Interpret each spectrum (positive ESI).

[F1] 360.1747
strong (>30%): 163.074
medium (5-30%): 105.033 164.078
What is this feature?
Ranked ion formulas (unconfirmed): C15H26N3O7+ 0.08. Elutes at 252 s.

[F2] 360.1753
strong (>30%): 163.075 [C10H11O2+]
medium (5-30%): 105.033 [C7H5O+] 164.077
What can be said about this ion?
Tentatively Di(propylene glycol) dibenzoate, CC(COCC(C)OC(=O)c1ccccc1)OC(=O)c1ccccc1 (C20H22O5, [M+NH4]+). Likely class: Benzene and substituted derivatives. Estimated probability 0.63. Elutes at 253 s.
Ranked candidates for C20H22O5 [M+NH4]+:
- Di(propylene glycol) dibenzoate, CC(COCC(C)OC(=O)c1ccccc1)OC(=O)c1ccccc1 63%
- 2-(2-benzoyloxypropoxy)propyl benzoate, CC(COC(=O)c1ccccc1)OCC(C)OC(=O)c1ccccc1 14%
- 2-(1-benzoyloxypropan-2-yloxy)propyl benzoate, CC(COC(=O)c1ccccc1)OC(C)COC(=O)c1ccccc1 6%
- 3-(3-benzoyloxypropoxy)propyl benzoate, O=C(OCCCOCCCOC(=O)c1ccccc1)c1ccccc1 4%
- none of these 13%

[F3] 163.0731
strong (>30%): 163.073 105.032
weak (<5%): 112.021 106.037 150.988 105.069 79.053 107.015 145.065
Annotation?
Unassigned. Elutes at 255 s.

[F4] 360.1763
strong (>30%): 163.074 [C10H11O2+]
medium (5-30%): 105.033 [C7H5O+] 164.078
Which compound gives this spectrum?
Tentatively Di(propylene glycol) dibenzoate, CC(COCC(C)OC(=O)c1ccccc1)OC(=O)c1ccccc1 (C20H22O5, [M+NH4]+). Likely class: Benzene and substituted derivatives. Estimated probability 0.63. Elutes at 255 s.
Ranked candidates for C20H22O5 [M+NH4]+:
- Di(propylene glycol) dibenzoate, CC(COCC(C)OC(=O)c1ccccc1)OC(=O)c1ccccc1 63%
- 2-(2-benzoyloxypropoxy)propyl benzoate, CC(COC(=O)c1ccccc1)OCC(C)OC(=O)c1ccccc1 14%
- 2-(1-benzoyloxypropan-2-yloxy)propyl benzoate, CC(COC(=O)c1ccccc1)OC(C)COC(=O)c1ccccc1 6%
- 3-(3-benzoyloxypropoxy)propyl benzoate, O=C(OCCCOCCCOC(=O)c1ccccc1)c1ccccc1 4%
- none of these 13%

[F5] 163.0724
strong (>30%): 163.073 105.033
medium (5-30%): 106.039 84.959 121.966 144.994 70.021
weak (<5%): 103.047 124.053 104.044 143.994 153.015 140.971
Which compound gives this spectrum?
Unassigned. Elutes at 258 s.

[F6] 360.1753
strong (>30%): 163.074 [C10H11O2+]
medium (5-30%): 164.077 105.034 [C7H5O+]
Identity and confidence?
Tentatively Di(propylene glycol) dibenzoate, CC(COCC(C)OC(=O)c1ccccc1)OC(=O)c1ccccc1 (C20H22O5, [M+NH4]+). Likely class: Benzene and substituted derivatives. Estimated probability 0.63. Elutes at 262 s.
Ranked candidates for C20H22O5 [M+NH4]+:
- Di(propylene glycol) dibenzoate, CC(COCC(C)OC(=O)c1ccccc1)OC(=O)c1ccccc1 63%
- 2-(2-benzoyloxypropoxy)propyl benzoate, CC(COC(=O)c1ccccc1)OCC(C)OC(=O)c1ccccc1 14%
- 2-(1-benzoyloxypropan-2-yloxy)propyl benzoate, CC(COC(=O)c1ccccc1)OC(C)COC(=O)c1ccccc1 6%
- 3-(3-benzoyloxypropoxy)propyl benzoate, O=C(OCCCOCCCOC(=O)c1ccccc1)c1ccccc1 4%
- none of these 13%

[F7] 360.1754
strong (>30%): 163.074 [C10H11O2+]
medium (5-30%): 105.034 [C7H5O+] 164.078
Best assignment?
Tentatively Di(propylene glycol) dibenzoate, CC(COCC(C)OC(=O)c1ccccc1)OC(=O)c1ccccc1 (C20H22O5, [M+NH4]+). Likely class: Benzene and substituted derivatives. Estimated probability 0.63. Elutes at 264 s.
Ranked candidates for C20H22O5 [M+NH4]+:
- Di(propylene glycol) dibenzoate, CC(COCC(C)OC(=O)c1ccccc1)OC(=O)c1ccccc1 63%
- 2-(2-benzoyloxypropoxy)propyl benzoate, CC(COC(=O)c1ccccc1)OCC(C)OC(=O)c1ccccc1 14%
- 2-(1-benzoyloxypropan-2-yloxy)propyl benzoate, CC(COC(=O)c1ccccc1)OC(C)COC(=O)c1ccccc1 6%
- 3-(3-benzoyloxypropoxy)propyl benzoate, O=C(OCCCOCCCOC(=O)c1ccccc1)c1ccccc1 4%
- none of these 13%

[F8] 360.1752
strong (>30%): 163.074 [C10H11O2+]
medium (5-30%): 105.033 [C7H5O+] 164.076
Which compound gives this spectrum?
Tentatively Di(propylene glycol) dibenzoate, CC(COCC(C)OC(=O)c1ccccc1)OC(=O)c1ccccc1 (C20H22O5, [M+NH4]+). Likely class: Benzene and substituted derivatives. Estimated probability 0.63. Elutes at 266 s.
Ranked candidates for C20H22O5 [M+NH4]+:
- Di(propylene glycol) dibenzoate, CC(COCC(C)OC(=O)c1ccccc1)OC(=O)c1ccccc1 63%
- 2-(2-benzoyloxypropoxy)propyl benzoate, CC(COC(=O)c1ccccc1)OCC(C)OC(=O)c1ccccc1 14%
- 2-(1-benzoyloxypropan-2-yloxy)propyl benzoate, CC(COC(=O)c1ccccc1)OC(C)COC(=O)c1ccccc1 6%
- 3-(3-benzoyloxypropoxy)propyl benzoate, O=C(OCCCOCCCOC(=O)c1ccccc1)c1ccccc1 4%
- none of these 13%

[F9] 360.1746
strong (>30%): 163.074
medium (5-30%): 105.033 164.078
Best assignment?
Ranked ion formulas (unconfirmed): C15H26N3O7+ 0.10. Elutes at 270 s.

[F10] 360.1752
strong (>30%): 163.074 [C10H11O2+]
medium (5-30%): 105.033 [C7H5O+] 164.078
Annotation?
Tentatively Di(propylene glycol) dibenzoate, CC(COCC(C)OC(=O)c1ccccc1)OC(=O)c1ccccc1 (C20H22O5, [M+NH4]+). Likely class: Benzene and substituted derivatives. Estimated probability 0.63. Elutes at 271 s.
Ranked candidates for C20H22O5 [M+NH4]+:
- Di(propylene glycol) dibenzoate, CC(COCC(C)OC(=O)c1ccccc1)OC(=O)c1ccccc1 63%
- 2-(2-benzoyloxypropoxy)propyl benzoate, CC(COC(=O)c1ccccc1)OCC(C)OC(=O)c1ccccc1 14%
- 2-(1-benzoyloxypropan-2-yloxy)propyl benzoate, CC(COC(=O)c1ccccc1)OC(C)COC(=O)c1ccccc1 6%
- 3-(3-benzoyloxypropoxy)propyl benzoate, O=C(OCCCOCCCOC(=O)c1ccccc1)c1ccccc1 4%
- none of these 13%

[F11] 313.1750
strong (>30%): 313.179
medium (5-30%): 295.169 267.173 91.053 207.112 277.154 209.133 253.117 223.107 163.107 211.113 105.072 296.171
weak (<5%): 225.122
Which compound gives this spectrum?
Precursor loses 2 H2O to 277.154. Elutes at 279 s.

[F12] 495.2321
strong (>30%): 313.178 [C20H25O3+] 495.235 [C29H35O7+ (precursor)] 295.169 [C20H23O2+]
medium (5-30%): 267.173 [C19H23O+] 314.180 207.112 278.160 296.175 251.143 [C18H19O+] 223.108 277.164 [C13H25O6+] 209.098 181.096 225.132 [C9H21O6+]
What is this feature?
Composition C29H35O7+; not identified further. This scan alone may not settle the call. Estimated probability 0.90. Elutes at 280 s.

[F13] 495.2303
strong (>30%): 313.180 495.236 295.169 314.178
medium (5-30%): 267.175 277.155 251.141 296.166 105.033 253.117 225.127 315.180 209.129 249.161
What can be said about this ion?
Ranked ion formulas (unconfirmed): C28H35N2O4S+ 0.08. Elutes at 281 s.

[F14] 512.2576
strong (>30%): 313.179 [C20H25O3+]
medium (5-30%): 314.182 295.167 [C20H23O2+] 267.173 [C19H23O+]
weak (<5%): 495.237 [C29H35O7+ loss of NH3] 296.169 277.156 355.188 105.032 285.181 315.184 225.127 417.203
What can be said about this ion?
Tentative composition C29H38NO7+. This ion alone may not settle the call. Estimated probability 0.55. Elutes at 281 s.

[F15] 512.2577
strong (>30%): 313.178 [C20H25O3+]
medium (5-30%): 314.182 295.167 [C20H23O2+] 267.172 [C19H23O+] 495.235 [C29H35O7+ loss of NH3]
weak (<5%): 277.158 296.172 105.034 253.120 285.183 315.185
What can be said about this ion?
Tentative composition C29H38NO7+. This ion alone may not settle the call. Estimated probability 0.64. Elutes at 282 s.

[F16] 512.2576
strong (>30%): 313.178 [C20H25O3+]
medium (5-30%): 314.182 295.167 [C20H23O2+] 267.172 [C19H23O+]
weak (<5%): 495.236 [C29H35O7+ loss of NH3] 296.171 277.156 105.033 285.181 225.125 315.185 253.121 417.203
What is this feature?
Tentative composition C29H38NO7+. This ion alone may not settle the call. Estimated probability 0.60. Elutes at 283 s.

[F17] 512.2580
strong (>30%): 313.178 [C20H25O3+]
medium (5-30%): 314.180 295.168 [C20H23O2+] 267.172 [C19H23O+] 495.236 [C29H35O7+ loss of NH3]
weak (<5%): 296.171 277.157 285.182 105.033 315.184 355.187 255.134 496.240
Best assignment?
Tentative composition C29H38NO7+. This ion alone may not settle the call. Estimated probability 0.64. Elutes at 283 s.

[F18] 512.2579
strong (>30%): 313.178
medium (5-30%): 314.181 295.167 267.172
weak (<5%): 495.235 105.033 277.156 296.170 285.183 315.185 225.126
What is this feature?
Ranked ion formulas (unconfirmed): C28H38N3O4S+ 0.33; C24H38N3O9+ 0.27. Elutes at 284 s.

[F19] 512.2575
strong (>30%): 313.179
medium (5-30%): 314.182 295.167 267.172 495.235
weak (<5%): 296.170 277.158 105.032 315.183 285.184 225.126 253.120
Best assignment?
Ranked ion formulas (unconfirmed): C28H38N3O4S+ 0.31; C24H38N3O9+ 0.29. Elutes at 285 s.

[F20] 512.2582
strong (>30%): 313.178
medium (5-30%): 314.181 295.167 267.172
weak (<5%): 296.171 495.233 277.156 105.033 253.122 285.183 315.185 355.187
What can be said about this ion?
Ranked ion formulas (unconfirmed): C28H38N3O4S+ 0.33; C24H38N3O9+ 0.22. Elutes at 287 s.

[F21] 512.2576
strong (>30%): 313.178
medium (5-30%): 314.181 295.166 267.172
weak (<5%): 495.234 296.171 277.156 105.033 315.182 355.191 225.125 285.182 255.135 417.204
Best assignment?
Ranked ion formulas (unconfirmed): C28H38N3O4S+ 0.26; C24H38N3O9+ 0.24. Elutes at 287 s.

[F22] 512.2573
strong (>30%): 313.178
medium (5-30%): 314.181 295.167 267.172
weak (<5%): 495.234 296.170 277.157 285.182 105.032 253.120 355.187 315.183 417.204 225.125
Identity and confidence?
Ranked ion formulas (unconfirmed): C28H38N3O4S+ 0.30; C24H38N3O9+ 0.25. Elutes at 289 s.

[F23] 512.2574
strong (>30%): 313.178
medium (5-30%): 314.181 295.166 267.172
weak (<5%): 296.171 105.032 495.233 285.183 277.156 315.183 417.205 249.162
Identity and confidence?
Ranked ion formulas (unconfirmed): C28H38N3O4S+ 0.29; C24H38N3O9+ 0.22. Elutes at 291 s.

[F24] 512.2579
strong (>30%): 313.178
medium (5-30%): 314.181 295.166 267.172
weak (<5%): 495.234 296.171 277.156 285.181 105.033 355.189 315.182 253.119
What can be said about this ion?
Ranked ion formulas (unconfirmed): C24H38N3O9+ 0.29; C28H38N3O4S+ 0.28. Elutes at 291 s.

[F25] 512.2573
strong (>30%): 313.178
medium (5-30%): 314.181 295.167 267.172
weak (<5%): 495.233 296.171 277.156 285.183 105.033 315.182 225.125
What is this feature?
Ranked ion formulas (unconfirmed): C28H38N3O4S+ 0.27; C24H38N3O9+ 0.27. Elutes at 292 s.

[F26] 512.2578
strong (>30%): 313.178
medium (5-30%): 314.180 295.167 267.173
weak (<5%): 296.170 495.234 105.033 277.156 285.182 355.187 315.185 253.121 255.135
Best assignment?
Ranked ion formulas (unconfirmed): C28H38N3O4S+ 0.27; C24H38N3O9+ 0.26. Elutes at 293 s.

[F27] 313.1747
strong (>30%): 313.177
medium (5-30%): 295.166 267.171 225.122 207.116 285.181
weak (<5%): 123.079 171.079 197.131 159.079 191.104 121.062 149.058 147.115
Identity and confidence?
Precursor loses H2O to 295.166, CO to 285.181, CH2O2 to 267.171. Ranked ion formulas (unconfirmed): C15H25N2O5+ 0.86. If right, neutral C15H24N2O5, [M+H]+. If C15H25N2O5+: assigned ions: 295.166 C15H23N2O4+, 285.181 C14H25N2O4+, 267.171 C14H23N2O3+, 225.122 C11H17N2O3+, 191.104 C7H15N2O4+, 171.079 C12H11O+, 159.079 C11H11O+, 149.058 C9H9O2+, 147.115 C11H15+, 123.079 C8H11O+, 121.062 C3H9N2O3+. Elutes at 295 s.

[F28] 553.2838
strong (>30%): 313.179 [C20H25O3+] 295.170 [C20H23O2+]
medium (5-30%): 109.063 [C7H9O+] 553.290 213.092 [C14H13O2+] 474.862 435.315 123.076 210.111 267.172 [C19H23O+] 282.920 483.419 83.020 133.067
What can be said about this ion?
Tentative composition C32H41O8+. This ion alone may not settle the call. Estimated probability 0.58. Elutes at 295 s.

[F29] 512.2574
strong (>30%): 313.178 [C20H25O3+]
medium (5-30%): 314.181 295.167 [C20H23O2+] 267.173 [C19H23O+]
weak (<5%): 296.172 495.235 [C29H35O7+ loss of NH3] 105.033 [C7H5O+] 277.156 285.183 225.125 315.186 355.186 253.123
Which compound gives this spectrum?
Tentative composition C29H38NO7+. This ion alone may not settle the call. Estimated probability 0.65. Elutes at 295 s.

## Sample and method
Species: Euphorbia lathyris
MS platform: Maxis II q-TOF
Preparation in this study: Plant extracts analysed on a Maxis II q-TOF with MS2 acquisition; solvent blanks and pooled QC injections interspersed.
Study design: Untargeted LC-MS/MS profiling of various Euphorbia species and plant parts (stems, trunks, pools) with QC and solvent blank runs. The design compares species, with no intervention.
Sample metadata: material: stem
Study: Various plant parts
MassIVE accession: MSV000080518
